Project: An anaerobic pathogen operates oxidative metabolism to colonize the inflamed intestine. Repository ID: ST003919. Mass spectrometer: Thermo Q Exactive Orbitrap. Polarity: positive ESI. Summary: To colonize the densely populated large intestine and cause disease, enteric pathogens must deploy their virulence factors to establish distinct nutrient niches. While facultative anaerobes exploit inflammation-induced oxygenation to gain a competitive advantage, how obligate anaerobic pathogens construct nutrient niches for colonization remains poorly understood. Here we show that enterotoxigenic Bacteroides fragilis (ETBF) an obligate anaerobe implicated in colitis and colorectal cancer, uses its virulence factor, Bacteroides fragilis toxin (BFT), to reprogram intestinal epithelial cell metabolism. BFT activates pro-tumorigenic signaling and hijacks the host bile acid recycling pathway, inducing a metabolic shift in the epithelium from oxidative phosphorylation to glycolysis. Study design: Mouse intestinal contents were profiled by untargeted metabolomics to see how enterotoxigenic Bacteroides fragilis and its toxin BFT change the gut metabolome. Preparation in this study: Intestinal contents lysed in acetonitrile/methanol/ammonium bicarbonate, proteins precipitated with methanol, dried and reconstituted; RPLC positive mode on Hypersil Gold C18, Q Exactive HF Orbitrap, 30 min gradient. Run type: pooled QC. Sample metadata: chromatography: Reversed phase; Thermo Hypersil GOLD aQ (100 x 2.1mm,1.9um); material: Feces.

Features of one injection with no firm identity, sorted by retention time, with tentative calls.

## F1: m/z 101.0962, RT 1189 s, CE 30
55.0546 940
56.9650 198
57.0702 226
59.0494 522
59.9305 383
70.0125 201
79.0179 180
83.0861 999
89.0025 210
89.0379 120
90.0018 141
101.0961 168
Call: C6H13O+; most likely C6H12O as [M+H]+. No structure assigned. Confidence 0.90. The spectrum may be mixed.
Peak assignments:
  101.0961 C6H13O+ precursor
  83.0861 C6H11+ loss of H2O
  59.0494 C3H7O+ loss of C3H6
  57.0702 C4H9+ loss of C2H4O
  55.0546 C4H7+ loss of C2H6O
Chance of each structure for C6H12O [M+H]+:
  Methyl isobutyl ketone, CC(=O)CC(C)C, p=34%
  3-Hexen-1-ol, CCC=CCCO, p=3%
  Ethyl isopropyl ketone, CCC(=O)C(C)C, p=3%
  not listed, p=60%

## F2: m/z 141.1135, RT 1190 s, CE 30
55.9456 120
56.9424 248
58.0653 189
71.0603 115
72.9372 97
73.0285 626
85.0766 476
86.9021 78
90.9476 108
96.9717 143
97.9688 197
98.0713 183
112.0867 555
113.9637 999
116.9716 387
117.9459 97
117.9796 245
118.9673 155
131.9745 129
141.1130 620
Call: Ion formula C6H13N4+; adduct and structure open. Some main peaks are unassigned, so the spectrum may be mixed. The spectrum may be mixed.

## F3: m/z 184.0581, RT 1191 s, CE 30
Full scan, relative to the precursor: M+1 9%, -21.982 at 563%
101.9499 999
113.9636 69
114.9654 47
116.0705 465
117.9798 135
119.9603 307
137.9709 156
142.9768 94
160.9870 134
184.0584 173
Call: Likely inorganic or metal-containing ion. Confidence 0.80.

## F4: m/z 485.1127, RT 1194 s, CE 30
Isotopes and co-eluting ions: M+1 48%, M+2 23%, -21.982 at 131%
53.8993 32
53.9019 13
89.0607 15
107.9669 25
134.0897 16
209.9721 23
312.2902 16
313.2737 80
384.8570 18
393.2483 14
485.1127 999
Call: Best ion formula, uncertain: C23H21F3N2NaO3S+. Another ion of the same compound would help confirm this.

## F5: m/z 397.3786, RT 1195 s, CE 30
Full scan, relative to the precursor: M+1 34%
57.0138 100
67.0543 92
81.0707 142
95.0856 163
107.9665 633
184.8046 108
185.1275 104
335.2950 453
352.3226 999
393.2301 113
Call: Best ion formula, uncertain: C24H49N2O2+. This scan alone may not settle the call.

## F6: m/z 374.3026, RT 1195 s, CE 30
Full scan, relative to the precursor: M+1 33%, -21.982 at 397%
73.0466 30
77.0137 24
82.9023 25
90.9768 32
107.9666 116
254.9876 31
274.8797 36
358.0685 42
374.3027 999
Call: Ion formula C22H41NNaO2+; adduct and structure open. Another ion of the same compound would help confirm this.

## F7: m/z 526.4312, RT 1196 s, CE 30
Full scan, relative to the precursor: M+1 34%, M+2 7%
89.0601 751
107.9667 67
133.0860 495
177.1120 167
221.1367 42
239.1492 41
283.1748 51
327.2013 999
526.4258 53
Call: C27H60NO8+; most likely C27H56O8 as [M+NH4]+. No structure assigned. Likely class: Organooxygen compounds. Confidence 0.89.
Peak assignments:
  526.4258 C27H60NO8+ precursor
  327.2013 C14H31O8+ loss of C13H29N
  283.1748 C12H27O7+
  239.1492 C10H23O6+

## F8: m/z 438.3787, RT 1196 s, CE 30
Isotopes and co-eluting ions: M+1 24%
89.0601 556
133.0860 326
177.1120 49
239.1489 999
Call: C23H52NO6+; most likely C23H48O6 as [M+NH4]+. No structure assigned. Likely class: Organooxygen compounds. Confidence 0.88.
Peak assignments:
  239.1489 C10H23O6+ loss of C13H29N
Chance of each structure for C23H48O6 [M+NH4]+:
  2-[2-[2-[2-(2-tridecoxyethoxy)ethoxy]ethoxy]ethoxy]ethanol, CCCCCCCCCCCCCOCCOCCOCCOCCOCCO, p=20%
  CCCCCCCCCCCC(C)OCCOCCOCCOCCOCCO (in silico), p=11%
  not listed, p=69%

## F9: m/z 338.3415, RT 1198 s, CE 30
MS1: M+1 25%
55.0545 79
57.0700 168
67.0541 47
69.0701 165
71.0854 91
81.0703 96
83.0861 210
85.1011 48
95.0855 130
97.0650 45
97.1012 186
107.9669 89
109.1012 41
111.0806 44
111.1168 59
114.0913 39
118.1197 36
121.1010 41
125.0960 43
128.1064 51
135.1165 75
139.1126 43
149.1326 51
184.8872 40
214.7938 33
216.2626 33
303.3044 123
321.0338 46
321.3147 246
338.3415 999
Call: Tentatively the lipid FA 22:1 amide (C22H43NO, [M+H]+). Confidence 0.56.
Peak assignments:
  338.3415 C22H44NO+ precursor
  321.3147 C22H41O+ loss of NH3
  303.3044 C22H39+ loss of H2O + NH3
  149.1326 C11H17+ loss of C11H27NO
  139.1126 C9H15O+ loss of C13H29N
  135.1165 C10H15+
  128.1064 C7H14NO+
  125.0960 C8H13O+
  121.1010 C9H13+
  114.0913 C6H12NO+
  111.1168 C8H15+
  111.0806 C7H11O+
  109.1012 C8H13+
  97.1012 C7H13+
  97.0650 C6H9O+
  95.0855 C7H11+
  85.1011 C6H13+
  83.0861 C6H11+
  81.0703 C6H9+
  71.0854 C5H11+
  69.0701 C5H9+
  67.0541 C5H7+
  57.0700 C4H9+
  55.0545 C4H7+

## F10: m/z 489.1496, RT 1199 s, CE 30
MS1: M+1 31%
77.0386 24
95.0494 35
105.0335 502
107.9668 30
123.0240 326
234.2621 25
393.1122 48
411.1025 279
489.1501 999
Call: Best ion formula, uncertain: C32H22FO4+. Confidence 0.57.
Peak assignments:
  489.1501 C32H22FO4+ precursor
  411.1025 C26H16FO4+ loss of C6H6
  393.1122 C26H17O4+ loss of C6H5F
  105.0335 C7H5O+
  77.0386 C6H5+

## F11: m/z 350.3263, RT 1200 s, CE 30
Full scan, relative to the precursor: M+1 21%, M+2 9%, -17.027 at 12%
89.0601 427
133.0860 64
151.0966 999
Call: Tentatively 2-[2-(2-tridecoxyethoxy)ethoxy]ethanol, CCCCCCCCCCCCCOCCOCCOCCO or a related isomer (C19H40O4, [M+NH4]+). Likely class: Organooxygen compounds. Confidence 0.50.
Peak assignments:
  151.0966 C6H15O4+ loss of C13H29N
Chance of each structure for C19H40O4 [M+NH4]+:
  2-[2-(2-tridecoxyethoxy)ethoxy]ethanol, CCCCCCCCCCCCCOCCOCCOCCO, p=50%
  2-[2-(2-tridecan-2-yloxyethoxy)ethoxy]ethanol, CCCCCCCCCCCC(C)OCCOCCOCCO, p=9%
  not listed, p=41%

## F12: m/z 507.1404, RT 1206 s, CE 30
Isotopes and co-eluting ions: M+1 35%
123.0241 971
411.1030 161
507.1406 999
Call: Best ion formula, uncertain: C32H21F2O4+. Confidence 0.58.
Peak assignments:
  507.1406 C32H21F2O4+ precursor
  123.0241 C7H4FO+
Chance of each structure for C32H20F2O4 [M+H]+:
  O=C(c1ccc(F)cc1)c1ccc(Oc2ccc(Oc3ccc(C(=O)c4ccc(F)cc4)cc3)cc2)cc1, p=19%
  Cc1c(C(=O)c2ccc(F)cc2)oc2ccc(-c3ccc4oc(C(=O)c5ccc(F)cc5)c(C)c4c3)cc12 (in silico), p=4%
  O=C(c1ccc(F)cc1)c1ccc(Oc2cccc(Oc3ccc(C(=O)c4ccc(F)cc4)cc3)c2)cc1 (in silico), p=3%
  not listed, p=74%

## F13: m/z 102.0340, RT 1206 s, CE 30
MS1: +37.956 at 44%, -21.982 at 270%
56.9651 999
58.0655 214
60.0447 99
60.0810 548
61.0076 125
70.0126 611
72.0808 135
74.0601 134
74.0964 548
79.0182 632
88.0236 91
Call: Unassigned.

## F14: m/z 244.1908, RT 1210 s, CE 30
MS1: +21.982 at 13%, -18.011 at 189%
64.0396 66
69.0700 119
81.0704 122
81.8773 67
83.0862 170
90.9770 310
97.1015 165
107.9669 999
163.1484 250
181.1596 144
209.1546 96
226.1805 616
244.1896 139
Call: C13H26NO3+; most likely C13H25NO3 as [M+H]+. No structure assigned. Confidence 0.92.
Peak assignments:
  244.1896 C13H26NO3+ precursor
  226.1805 C13H24NO2+ loss of H2O
  209.1546 C13H21O2+ loss of H2O + NH3
  181.1596 C12H21O+ loss of CH5NO2
  163.1484 C12H19+ loss of CH7NO3
  97.1015 C7H13+ loss of C6H13NO3
  83.0862 C6H11+ loss of C7H15NO3
  81.0704 C6H9+ loss of C7H17NO3
  69.0700 C5H9+ loss of C8H17NO3
  64.0396 CH6NO2+ loss of C12H20O
Chance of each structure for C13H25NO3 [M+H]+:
  13-amino-13-oxotridecanoic acid, NC(=O)CCCCCCCCCCCC(=O)O (in silico), p=12%
  not listed, p=88%

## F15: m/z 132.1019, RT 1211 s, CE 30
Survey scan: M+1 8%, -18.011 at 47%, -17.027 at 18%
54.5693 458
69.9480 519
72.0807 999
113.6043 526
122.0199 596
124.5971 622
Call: Ion formula C6H14NO2+; adduct and structure open. Some main peaks are unassigned, so the spectrum may be mixed.

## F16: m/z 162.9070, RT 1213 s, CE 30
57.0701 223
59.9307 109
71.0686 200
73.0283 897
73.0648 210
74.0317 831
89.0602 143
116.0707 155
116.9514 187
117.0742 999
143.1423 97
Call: No annotation. The spectrum may be mixed.
